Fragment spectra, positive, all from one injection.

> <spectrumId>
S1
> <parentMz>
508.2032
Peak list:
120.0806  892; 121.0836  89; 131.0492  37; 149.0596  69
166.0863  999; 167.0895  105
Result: Ion formula probably C21H34NO13+. This ion alone may not settle the call. Confidence 0.86. Eluted at 0.5 min.

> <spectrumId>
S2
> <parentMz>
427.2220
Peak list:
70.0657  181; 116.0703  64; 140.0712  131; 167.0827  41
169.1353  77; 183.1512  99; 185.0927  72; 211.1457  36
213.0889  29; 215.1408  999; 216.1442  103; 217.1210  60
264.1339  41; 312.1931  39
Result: Ion C19H31N4O7+, likely [M+H]+ of C19H30N4O7; structure open. Class: Polypeptides. A better scan would help confirm this. Confidence 0.92. Eluted at 2.4 min.

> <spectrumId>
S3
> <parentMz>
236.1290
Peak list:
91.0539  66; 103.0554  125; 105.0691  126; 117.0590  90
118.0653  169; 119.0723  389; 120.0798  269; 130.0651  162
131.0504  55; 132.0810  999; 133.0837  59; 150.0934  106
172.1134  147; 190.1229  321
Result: Mass differences fit CH2O2 to 190.1229, CH2O2 + H2O to 172.1134. [M+H]+ of C13H17NO3; best candidate, uncertain: 2-(3-oxobutylamino)-3-phenylpropanoic acid, CC(=O)CCNC(Cc1ccccc1)C(=O)O. Class: Carboxylic acids and derivatives. Confidence 0.60. Eluted at 1.0 min.
Structure candidates for C13H17NO3 [M+H]+, most likely first: 2-(3-oxobutylamino)-3-phenylpropanoic acid, CC(=O)CCNC(Cc1ccccc1)C(=O)O 60%; not listed 40%

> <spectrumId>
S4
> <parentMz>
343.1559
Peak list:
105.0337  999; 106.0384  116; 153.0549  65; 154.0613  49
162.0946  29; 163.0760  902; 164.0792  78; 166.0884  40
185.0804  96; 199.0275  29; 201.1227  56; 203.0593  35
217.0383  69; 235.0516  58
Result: Ion C20H23O5+, likely [M+H]+ of C20H22O5; structure open. A better scan would help confirm this. Confidence 0.91. Eluted at 2.2 min.
Structure candidates for C20H22O5 [M+H]+, most likely first: Di(propylene glycol) dibenzoate, CC(COCC(C)OC(=O)c1ccccc1)OC(=O)c1ccccc1 28%; 2-(2-benzoyloxypropoxy)propyl benzoate, CC(COC(=O)c1ccccc1)OCC(C)OC(=O)c1ccccc1 16%; 3-(3-benzoyloxypropoxy)propyl benzoate, O=C(OCCCOCCCOC(=O)c1ccccc1)c1ccccc1 9%; not listed 47%

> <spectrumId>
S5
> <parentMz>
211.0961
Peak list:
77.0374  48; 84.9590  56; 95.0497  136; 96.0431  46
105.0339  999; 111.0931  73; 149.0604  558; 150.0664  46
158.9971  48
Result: [M+H]+ of C11H14O4, probably 2-(2-Hydroxyethoxy)ethyl benzoate, O=C(OCCOCCO)c1ccccc1. Class: Benzene and substituted derivatives. Confidence 0.74. Eluted at 1.2 min.
Structure candidates for C11H14O4 [M+H]+, most likely first: 2-(2-Hydroxyethoxy)ethyl benzoate, O=C(OCCOCCO)c1ccccc1 74%; not listed 26%

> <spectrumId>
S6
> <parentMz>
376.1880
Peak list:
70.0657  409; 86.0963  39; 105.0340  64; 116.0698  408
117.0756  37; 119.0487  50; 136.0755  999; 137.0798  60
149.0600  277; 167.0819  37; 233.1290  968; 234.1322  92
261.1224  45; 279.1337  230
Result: Main product ions: 279.1337 C14H19N2O4+, 233.1290 C13H17N2O2+, 149.0600 C9H9O2+, 136.0755 C8H10NO+, 116.0698 C5H10NO2+, 70.0657 C4H8N+. [M+H]+ of C19H25N3O5; a weak lead is Pro-Tyr-Pro, O=C(NC(Cc1ccc(O)cc1)C(=O)N1CCCC1C(=O)O)C1CCCN1 or something close to it. Confidence 0.62. Eluted at 1.2 min.
Structure candidates for C19H25N3O5 [M+H]+, most likely first: Pro-Tyr-Pro, O=C(NC(Cc1ccc(O)cc1)C(=O)N1CCCC1C(=O)O)C1CCCN1 62%; Tyr-Pro-Pro, NC(Cc1ccc(O)cc1)C(=O)N1CCCC1C(=O)N1CCCC1C(=O)O 8%; not listed 30%

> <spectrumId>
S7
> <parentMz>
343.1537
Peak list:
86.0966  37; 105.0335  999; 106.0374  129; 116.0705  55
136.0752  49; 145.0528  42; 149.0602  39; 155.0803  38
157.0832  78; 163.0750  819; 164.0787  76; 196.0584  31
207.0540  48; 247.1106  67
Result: [M+H]+ of C20H22O5; best candidate, uncertain: Di(propylene glycol) dibenzoate, CC(COCC(C)OC(=O)c1ccccc1)OC(=O)c1ccccc1. Class: Benzene and substituted derivatives. Confidence 0.59. Eluted at 0.9 min.
Structure candidates for C20H22O5 [M+H]+, most likely first: Di(propylene glycol) dibenzoate, CC(COCC(C)OC(=O)c1ccccc1)OC(=O)c1ccccc1 59%; 2-(2-benzoyloxypropoxy)propyl benzoate, CC(COC(=O)c1ccccc1)OCC(C)OC(=O)c1ccccc1 11%; 3-(3-benzoyloxypropoxy)propyl benzoate, O=C(OCCCOCCCOC(=O)c1ccccc1)c1ccccc1 10%; 2-(1-benzoyloxypropan-2-yloxy)propyl benzoate, CC(COC(=O)c1ccccc1)OC(C)COC(=O)c1ccccc1 9%; not listed 11%

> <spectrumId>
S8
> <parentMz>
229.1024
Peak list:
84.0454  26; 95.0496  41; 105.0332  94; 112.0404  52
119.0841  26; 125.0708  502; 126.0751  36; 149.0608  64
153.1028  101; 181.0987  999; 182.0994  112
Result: Mass differences fit CH4S to 181.0987. Fragments: 153.1028 C8H13N2O+, 125.0708 C6H9N2O+, 105.0332 C7H5O+. [M+H]+ of C10H16N2O2S; a weak lead is cyclo(methionylpropyl), CSCCC1NC(=O)C2CCCN2C1=O or something close to it. Confidence 0.59. Eluted at 2.4 min.
Structure candidates for C10H16N2O2S [M+H]+, most likely first: cyclo(methionylpropyl), CSCCC1NC(=O)C2CCCN2C1=O 59%; not listed 41%

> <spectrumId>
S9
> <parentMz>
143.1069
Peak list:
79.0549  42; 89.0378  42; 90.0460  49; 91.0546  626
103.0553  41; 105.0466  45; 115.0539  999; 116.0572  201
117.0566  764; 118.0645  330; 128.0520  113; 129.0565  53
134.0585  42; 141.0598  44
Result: Fragment formulas: 91.0546 C7H7+, 79.0549 C6H7+. Ion formula probably C8H15O2+. Much of the strong signal is not assigned to this ion. Eluted at 0.9 min.

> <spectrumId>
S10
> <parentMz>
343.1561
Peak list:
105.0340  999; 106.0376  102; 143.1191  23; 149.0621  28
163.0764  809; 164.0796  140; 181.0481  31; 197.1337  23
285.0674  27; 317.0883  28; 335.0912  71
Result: [M+H]+ of C20H22O5; best candidate, uncertain: Di(propylene glycol) dibenzoate, CC(COCC(C)OC(=O)c1ccccc1)OC(=O)c1ccccc1. Class: Benzene and substituted derivatives. Confidence 0.60. Eluted at 1.7 min.
Structure candidates for C20H22O5 [M+H]+, most likely first: Di(propylene glycol) dibenzoate, CC(COCC(C)OC(=O)c1ccccc1)OC(=O)c1ccccc1 60%; 2-(2-benzoyloxypropoxy)propyl benzoate, CC(COC(=O)c1ccccc1)OCC(C)OC(=O)c1ccccc1 11%; 3-(3-benzoyloxypropoxy)propyl benzoate, O=C(OCCCOCCCOC(=O)c1ccccc1)c1ccccc1 10%; 2-(1-benzoyloxypropan-2-yloxy)propyl benzoate, CC(COC(=O)c1ccccc1)OC(C)COC(=O)c1ccccc1 9%; not listed 10%

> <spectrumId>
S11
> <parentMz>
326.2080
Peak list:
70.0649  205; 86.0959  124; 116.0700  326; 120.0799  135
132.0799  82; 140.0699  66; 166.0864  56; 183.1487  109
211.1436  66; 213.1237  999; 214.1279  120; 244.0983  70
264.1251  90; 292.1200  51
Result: [M+H]+ of C16H27N3O4; a weak lead is Ile-Pro-Pro, CCC(C)C(N)C(=O)N1CCCC1C(=O)N1CCCC1C(=O)O or something close to it. Class: Polypeptides. Confidence 0.51. Eluted at 0.7 min.
Structure candidates for C16H27N3O4 [M+H]+, most likely first: Ile-Pro-Pro, CCC(C)C(N)C(=O)N1CCCC1C(=O)N1CCCC1C(=O)O 34%; Leu-Pro-Pro, CC(C)CC(N)C(=O)N1CCCC1C(=O)N1CCCC1C(=O)O 30%; not listed 36%

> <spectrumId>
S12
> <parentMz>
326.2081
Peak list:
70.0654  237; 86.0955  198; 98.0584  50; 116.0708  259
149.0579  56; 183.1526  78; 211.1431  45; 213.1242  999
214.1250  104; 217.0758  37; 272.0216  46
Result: [M+H]+ of C16H27N3O4; a weak lead is Ile-Pro-Pro, CCC(C)C(N)C(=O)N1CCCC1C(=O)N1CCCC1C(=O)O or something close to it. Class: Polypeptides. Confidence 0.52. Eluted at 1.2 min.
Structure candidates for C16H27N3O4 [M+H]+, most likely first: Ile-Pro-Pro, CCC(C)C(N)C(=O)N1CCCC1C(=O)N1CCCC1C(=O)O 34%; Leu-Pro-Pro, CC(C)CC(N)C(=O)N1CCCC1C(=O)N1CCCC1C(=O)O 30%; not listed 36%

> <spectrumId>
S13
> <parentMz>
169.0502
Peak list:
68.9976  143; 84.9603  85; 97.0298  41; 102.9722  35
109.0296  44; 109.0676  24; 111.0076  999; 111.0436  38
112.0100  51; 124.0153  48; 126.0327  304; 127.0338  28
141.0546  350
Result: Mass differences fit CO to 141.0546. [M+H]+ of C8H8O4; best candidate, uncertain: 2,6-Dimethoxyquinone, COC1=CC(=O)C=C(OC)C1=O. Confidence 0.60. Eluted at 1.8 min.
Structure candidates for C8H8O4 [M+H]+, most likely first: 2,6-Dimethoxyquinone, COC1=CC(=O)C=C(OC)C1=O 60%; 2,5-Dimethoxy-1,4-benzoquinone, COC1=CC(=O)C(OC)=CC1=O 14%; 4,5-dimethoxycyclohexa-3,5-diene-1,2-dione, COC1=CC(=O)C(=O)C=C1OC 5%; 3,5-dimethoxycyclohexa-3,5-diene-1,2-dione, COC1=CC(=O)C(=O)C(OC)=C1 4%; not listed 17%

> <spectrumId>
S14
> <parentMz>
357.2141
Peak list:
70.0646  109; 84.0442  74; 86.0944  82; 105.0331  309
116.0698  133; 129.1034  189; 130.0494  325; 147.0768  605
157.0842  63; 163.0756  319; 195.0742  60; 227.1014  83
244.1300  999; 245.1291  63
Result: Main product ions: 244.1300 C10H18N3O4+, 163.0756 C10H11O2+, 147.0768 C5H11N2O3+, 130.0494 C5H8NO3+. [M+H]+ of C16H28N4O5; a weak lead is Ile-Pro-Gln, CCC(C)C(N)C(=O)N1CCCC1C(=O)NC(CCC(N)=O)C(=O)O or something close to it. Confidence 0.52. Eluted at 0.7 min.
Structure candidates for C16H28N4O5 [M+H]+, most likely first: Ile-Pro-Gln, CCC(C)C(N)C(=O)N1CCCC1C(=O)NC(CCC(N)=O)C(=O)O 38%; Leu-Pro-Gln, CC(C)CC(N)C(=O)N1CCCC1C(=O)NC(CCC(N)=O)C(=O)O 20%; not listed 42%

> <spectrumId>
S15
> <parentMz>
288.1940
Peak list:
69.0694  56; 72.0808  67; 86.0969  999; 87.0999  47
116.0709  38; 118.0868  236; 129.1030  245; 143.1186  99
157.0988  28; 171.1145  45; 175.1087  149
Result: Fragment formulas: 129.1030 C6H13N2O+, 86.0969 C5H12N+. [M+H]+ of C13H25N3O4; a weak lead is Ile-Gly-Val, CCC(C)C(N)C(=O)NCC(=O)NC(C(=O)O)C(C)C or something close to it. Class: Polypeptides. Confidence 0.57. Eluted at 2.4 min.
Structure candidates for C13H25N3O4 [M+H]+, most likely first: Ile-Gly-Val, CCC(C)C(N)C(=O)NCC(=O)NC(C(=O)O)C(C)C 57%; Leu-Gly-Val, CC(C)CC(N)C(=O)NCC(=O)NC(C(=O)O)C(C)C 6%; not listed 37%

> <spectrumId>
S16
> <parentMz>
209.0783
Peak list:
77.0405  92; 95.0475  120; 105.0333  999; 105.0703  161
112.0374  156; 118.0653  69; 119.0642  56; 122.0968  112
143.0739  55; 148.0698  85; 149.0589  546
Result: Ion formula probably C9H14NaO4+. A better scan would help confirm this. Confidence 0.71. Eluted at 0.9 min.

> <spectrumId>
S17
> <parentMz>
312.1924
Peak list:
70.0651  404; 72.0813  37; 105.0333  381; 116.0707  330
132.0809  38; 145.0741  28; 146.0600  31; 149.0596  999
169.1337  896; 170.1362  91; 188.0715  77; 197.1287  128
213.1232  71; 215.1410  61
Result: [M+H]+ of C15H25N3O4; a weak lead is Val-pro-pro, CC(C)C(N)C(=O)N1CCCC1C(=O)N1CCCC1C(=O)O or something close to it. Class: Polypeptides. Confidence 0.55. Eluted at 0.9 min.
Structure candidates for C15H25N3O4 [M+H]+, most likely first: Val-pro-pro, CC(C)C(N)C(=O)N1CCCC1C(=O)N1CCCC1C(=O)O 55%; not listed 45%

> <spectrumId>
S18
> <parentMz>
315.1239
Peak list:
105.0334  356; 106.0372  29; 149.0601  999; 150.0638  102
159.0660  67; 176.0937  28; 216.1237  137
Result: [M+H]+ of C18H18O5; best candidate, uncertain: Diethylene glycol dibenzoate, O=C(OCCOCCOC(=O)c1ccccc1)c1ccccc1. Confidence 0.55. Eluted at 1.5 min.
Structure candidates for C18H18O5 [M+H]+, most likely first: Diethylene glycol dibenzoate, O=C(OCCOCCOC(=O)c1ccccc1)c1ccccc1 55%; not listed 45%

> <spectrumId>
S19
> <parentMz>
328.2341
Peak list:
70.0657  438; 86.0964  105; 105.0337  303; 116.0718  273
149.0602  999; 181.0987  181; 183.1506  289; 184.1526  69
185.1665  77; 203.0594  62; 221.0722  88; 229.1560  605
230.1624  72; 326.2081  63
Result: Ion formula probably C14H34NO7+. This spectrum alone may not be enough to confirm it. Confidence 0.62. Eluted at 2.2 min.

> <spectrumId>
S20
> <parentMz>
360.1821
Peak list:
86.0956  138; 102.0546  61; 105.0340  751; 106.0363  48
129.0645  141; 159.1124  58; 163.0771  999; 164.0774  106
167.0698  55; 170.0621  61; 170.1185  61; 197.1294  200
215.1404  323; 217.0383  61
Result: Assigned ions: 170.1185 C9H16NO2+, 167.0698 C9H11O3+, 105.0340 C7H5O+, 102.0546 C4H8NO2+, 86.0956 C5H12N+. Ion formula probably C20H26NO5+. Much of the strong signal is not assigned to this ion. Eluted at 2.1 min.

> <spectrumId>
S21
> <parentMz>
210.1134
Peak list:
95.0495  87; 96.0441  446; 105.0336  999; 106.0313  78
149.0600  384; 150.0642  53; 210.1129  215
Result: The ion is C11H16NO3+. A better scan would help confirm this. Confidence 0.94. Eluted at 1.6 min.
Structure candidates for C11H15NO3 [M+H]+, most likely first: N,N-bis(2-hydroxyethyl)benzamide, O=C(c1ccccc1)N(CCO)CCO 18%; not listed 82%

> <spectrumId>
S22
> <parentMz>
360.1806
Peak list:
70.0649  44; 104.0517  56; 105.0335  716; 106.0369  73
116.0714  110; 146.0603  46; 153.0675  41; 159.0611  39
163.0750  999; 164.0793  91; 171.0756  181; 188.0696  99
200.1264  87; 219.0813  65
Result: [M+NH4]+ of C20H22O5; best candidate, uncertain: Di(propylene glycol) dibenzoate, CC(COCC(C)OC(=O)c1ccccc1)OC(=O)c1ccccc1. Class: Benzene and substituted derivatives. Confidence 0.60. Eluted at 1.1 min.
Structure candidates for C20H22O5 [M+NH4]+, most likely first: Di(propylene glycol) dibenzoate, CC(COCC(C)OC(=O)c1ccccc1)OC(=O)c1ccccc1 60%; 2-(2-benzoyloxypropoxy)propyl benzoate, CC(COC(=O)c1ccccc1)OCC(C)OC(=O)c1ccccc1 14%; 2-(1-benzoyloxypropan-2-yloxy)propyl benzoate, CC(COC(=O)c1ccccc1)OC(C)COC(=O)c1ccccc1 6%; 3-(3-benzoyloxypropoxy)propyl benzoate, O=C(OCCCOCCCOC(=O)c1ccccc1)c1ccccc1 4%; not listed 16%

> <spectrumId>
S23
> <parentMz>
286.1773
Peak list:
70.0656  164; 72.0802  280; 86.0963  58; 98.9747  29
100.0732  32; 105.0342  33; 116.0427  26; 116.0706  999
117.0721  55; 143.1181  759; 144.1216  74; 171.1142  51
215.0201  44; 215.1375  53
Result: [M+H]+ of C13H23N3O4; a weak lead is Ala-Val-Pro, CC(N)C(=O)NC(C(=O)N1CCCC1C(=O)O)C(C)C or something close to it. Class: Carboxylic acids and derivatives. Confidence 0.52. Eluted at 0.7 min.
Structure candidates for C13H23N3O4 [M+H]+, most likely first: Ala-Val-Pro, CC(N)C(=O)NC(C(=O)N1CCCC1C(=O)O)C(C)C 52%; Val-Ala-Pro, CC(NC(=O)C(N)C(C)C)C(=O)N1CCCC1C(=O)O 4%; CC(C)CC(N)C(=O)NCC(=O)N1CCCC1C(=O)O 4%; not listed 40%

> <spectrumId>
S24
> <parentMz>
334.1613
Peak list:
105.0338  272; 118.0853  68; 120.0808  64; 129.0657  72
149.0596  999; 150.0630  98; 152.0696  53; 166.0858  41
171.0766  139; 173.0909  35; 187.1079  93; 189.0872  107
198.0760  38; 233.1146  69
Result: Ion C13H24N3O7+, likely [M+H]+ of C13H23N3O7; structure open. A better scan would help confirm this. Confidence 0.86. Eluted at 0.5 min.

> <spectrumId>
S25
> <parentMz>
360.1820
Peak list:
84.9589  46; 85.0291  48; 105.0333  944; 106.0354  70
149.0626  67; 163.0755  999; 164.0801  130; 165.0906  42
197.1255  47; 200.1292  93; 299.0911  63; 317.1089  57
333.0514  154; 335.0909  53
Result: Peaks explained: 200.1292 C10H18NO3+, 163.0755 C10H11O2+, 105.0333 C7H5O+. [M+NH4]+ of C20H22O5; best candidate, uncertain: Di(propylene glycol) dibenzoate, CC(COCC(C)OC(=O)c1ccccc1)OC(=O)c1ccccc1. Class: Benzene and substituted derivatives. Confidence 0.61. Eluted at 1.6 min.
Structure candidates for C20H22O5 [M+NH4]+, most likely first: Di(propylene glycol) dibenzoate, CC(COCC(C)OC(=O)c1ccccc1)OC(=O)c1ccccc1 61%; 2-(2-benzoyloxypropoxy)propyl benzoate, CC(COC(=O)c1ccccc1)OCC(C)OC(=O)c1ccccc1 14%; 2-(1-benzoyloxypropan-2-yloxy)propyl benzoate, CC(COC(=O)c1ccccc1)OC(C)COC(=O)c1ccccc1 6%; 3-(3-benzoyloxypropoxy)propyl benzoate, O=C(OCCCOCCCOC(=O)c1ccccc1)c1ccccc1 4%; not listed 15%

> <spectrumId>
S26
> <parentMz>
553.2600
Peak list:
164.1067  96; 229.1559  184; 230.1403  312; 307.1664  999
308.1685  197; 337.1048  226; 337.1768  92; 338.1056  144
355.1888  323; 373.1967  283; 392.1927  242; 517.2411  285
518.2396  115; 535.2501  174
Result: Mass differences fit H2O to 535.2501, 2 H2O to 517.2411, C6H12O6 to 373.1967, C12H20O10 to 229.1559. Ion formula probably C23H41N2O13+. Confidence 0.52. Eluted at 1.3 min.

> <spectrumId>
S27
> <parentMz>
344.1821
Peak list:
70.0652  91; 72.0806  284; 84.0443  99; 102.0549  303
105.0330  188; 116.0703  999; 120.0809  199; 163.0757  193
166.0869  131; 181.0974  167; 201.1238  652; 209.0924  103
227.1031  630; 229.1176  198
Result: [M+H]+ of C15H25N3O6; a weak lead is Glu-Val-Pro, CC(C)C(NC(=O)C(N)CCC(=O)O)C(=O)N1CCCC1C(=O)O or something close to it. Class: Carboxylic acids and derivatives. Confidence 0.55. Eluted at 0.5 min.
Structure candidates for C15H25N3O6 [M+H]+, most likely first: Glu-Val-Pro, CC(C)C(NC(=O)C(N)CCC(=O)O)C(=O)N1CCCC1C(=O)O 55%; not listed 45%

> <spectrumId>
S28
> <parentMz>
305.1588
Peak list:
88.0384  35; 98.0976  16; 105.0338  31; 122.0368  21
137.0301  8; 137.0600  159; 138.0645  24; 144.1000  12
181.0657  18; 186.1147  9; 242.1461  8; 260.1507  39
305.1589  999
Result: [M+Na]+ of C12H26O7, probably Hexaethylene glycol, OCCOCCOCCOCCOCCOCCO. This ion alone may not settle the call. Confidence 0.78. Eluted at 2.1 min.

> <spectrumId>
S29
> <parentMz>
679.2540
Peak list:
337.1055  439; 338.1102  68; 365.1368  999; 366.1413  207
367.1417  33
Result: Formula candidates: C40H39O10+ 0.16. Eluted at 1.3 min.

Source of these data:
Organism: Homo sapiens
MS platform: maXis
Preparation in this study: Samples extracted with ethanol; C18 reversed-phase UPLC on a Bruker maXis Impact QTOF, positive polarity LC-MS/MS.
This injection: clinical group: healthy late preterm infant; material: oral cavity swab; method: C18 RP-UPLC maXis Impact positive mode
Accession: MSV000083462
